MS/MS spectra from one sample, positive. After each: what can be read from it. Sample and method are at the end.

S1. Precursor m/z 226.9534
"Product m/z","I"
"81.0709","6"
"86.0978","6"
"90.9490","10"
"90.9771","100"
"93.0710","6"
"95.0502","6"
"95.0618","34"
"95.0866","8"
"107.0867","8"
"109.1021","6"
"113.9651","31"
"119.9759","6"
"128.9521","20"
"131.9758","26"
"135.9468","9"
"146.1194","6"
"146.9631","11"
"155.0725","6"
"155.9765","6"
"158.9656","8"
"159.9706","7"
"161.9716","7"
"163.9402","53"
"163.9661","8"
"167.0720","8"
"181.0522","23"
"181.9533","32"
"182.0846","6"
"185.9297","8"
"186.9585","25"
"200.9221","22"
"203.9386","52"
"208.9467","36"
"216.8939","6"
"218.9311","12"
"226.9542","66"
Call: Likely inorganic or metal-containing ion. Estimated probability 0.80. Elutes at 37 s.

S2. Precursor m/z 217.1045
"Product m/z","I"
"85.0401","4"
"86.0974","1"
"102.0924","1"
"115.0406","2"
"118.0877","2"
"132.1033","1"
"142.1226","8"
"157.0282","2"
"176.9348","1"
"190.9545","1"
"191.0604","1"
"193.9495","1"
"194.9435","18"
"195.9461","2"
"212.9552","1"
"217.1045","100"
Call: Likely inorganic or metal-containing ion. A better scan would help confirm this. Estimated probability 0.78. Elutes at 37 s.

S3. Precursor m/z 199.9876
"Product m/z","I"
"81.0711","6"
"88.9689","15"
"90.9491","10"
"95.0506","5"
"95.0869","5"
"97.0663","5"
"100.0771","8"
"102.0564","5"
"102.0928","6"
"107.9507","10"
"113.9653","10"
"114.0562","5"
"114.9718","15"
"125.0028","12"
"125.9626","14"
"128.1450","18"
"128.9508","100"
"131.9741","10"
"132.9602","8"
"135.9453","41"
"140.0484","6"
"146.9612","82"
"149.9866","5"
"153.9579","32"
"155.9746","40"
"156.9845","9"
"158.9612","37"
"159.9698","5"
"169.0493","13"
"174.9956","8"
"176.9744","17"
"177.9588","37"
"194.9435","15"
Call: Likely inorganic or metal-containing ion. Estimated probability 0.80. Elutes at 38 s.

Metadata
Organism: Homo sapiens
MS platform: Q Exactive
Preparation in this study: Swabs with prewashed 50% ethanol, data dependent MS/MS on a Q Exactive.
Sample metadata: material: skin or object surface swab; extract: 50% ethanol swab
Title: MS Group 4 Person 4.1 through 4.4
Accession: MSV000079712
